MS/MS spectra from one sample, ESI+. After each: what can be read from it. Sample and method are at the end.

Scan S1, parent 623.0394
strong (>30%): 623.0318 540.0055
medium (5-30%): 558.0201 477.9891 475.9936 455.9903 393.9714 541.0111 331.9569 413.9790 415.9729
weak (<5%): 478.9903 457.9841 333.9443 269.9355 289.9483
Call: Likely inorganic or metal-containing ion. A better scan would help confirm this. Elutes at 6.1 min.

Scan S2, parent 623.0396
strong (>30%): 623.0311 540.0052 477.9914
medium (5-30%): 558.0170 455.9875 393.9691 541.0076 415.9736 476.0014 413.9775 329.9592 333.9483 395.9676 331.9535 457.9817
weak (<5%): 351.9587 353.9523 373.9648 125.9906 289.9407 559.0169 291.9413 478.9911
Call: Likely inorganic or metal-containing ion. A better scan would help confirm this. Elutes at 6.6 min.

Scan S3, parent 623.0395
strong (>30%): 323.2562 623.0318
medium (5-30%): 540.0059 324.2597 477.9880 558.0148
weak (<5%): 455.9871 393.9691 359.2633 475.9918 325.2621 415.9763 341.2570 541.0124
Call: Likely inorganic or metal-containing ion. A better scan would help confirm this. Elutes at 7.1 min.

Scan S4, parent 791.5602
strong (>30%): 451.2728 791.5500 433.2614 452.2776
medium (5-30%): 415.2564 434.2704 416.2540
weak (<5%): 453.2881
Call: Composition C48H80KO6+; not identified further. Another ion of the same compound would help confirm this. Elutes at 6.9 min.

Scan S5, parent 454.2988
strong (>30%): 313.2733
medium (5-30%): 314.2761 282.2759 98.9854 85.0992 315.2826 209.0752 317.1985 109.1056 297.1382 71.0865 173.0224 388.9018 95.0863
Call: Tentatively the lipid LPE 16:0 (C21H44NO7P, [M+H]+). A better scan would help confirm this. Elutes at 6.4 min.
Fragment ions: 71.0865 = C5H11+; 85.0992 = C6H13+; 95.0863 = C7H11+; 98.9854 = H4O4P+; 282.2759 = C18H36NO+; 313.2733 = C19H37O3+

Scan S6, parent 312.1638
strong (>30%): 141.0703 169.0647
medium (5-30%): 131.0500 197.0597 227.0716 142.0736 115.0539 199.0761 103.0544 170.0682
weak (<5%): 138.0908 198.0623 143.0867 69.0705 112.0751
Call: Tentative composition C16H26NO3S+. Elutes at 6.0 min.
Fragment ions: 103.0544 = C8H7+; 115.0539 = C9H7+; 138.0908 = C8H12NO+; 141.0703 = C11H9+; 169.0647 = C12H9O+; 197.0597 = C10H13O2S+; 199.0761 = C10H15O2S+; 227.0716 = C11H15O3S+ loss of C5H11N

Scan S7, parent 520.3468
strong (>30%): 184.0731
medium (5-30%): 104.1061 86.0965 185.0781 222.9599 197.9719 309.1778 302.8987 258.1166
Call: Likely the lipid LPC 18:2 (C26H50NO7P, [M+H]+). Elutes at 6.3 min.
Fragment ions: 86.0965 = C5H12N+; 104.1061 = C5H14NO+

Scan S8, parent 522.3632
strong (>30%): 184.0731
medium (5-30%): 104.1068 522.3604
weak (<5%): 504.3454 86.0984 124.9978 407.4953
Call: Tentative composition C26H53NO7P+. A better scan would help confirm this. Elutes at 6.7 min.
Fragment ions: 104.1068 = C5H14NO+; 504.3454 = C26H51NO6P+ loss of H2O

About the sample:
Organism or sample type: Homo sapiens
Acquired on: maXis
Preparation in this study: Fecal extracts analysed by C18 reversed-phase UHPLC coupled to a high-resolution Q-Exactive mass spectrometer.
Material: feces
Clinical group: healthy
Data set: IBD Severity Part 2 Human Samples
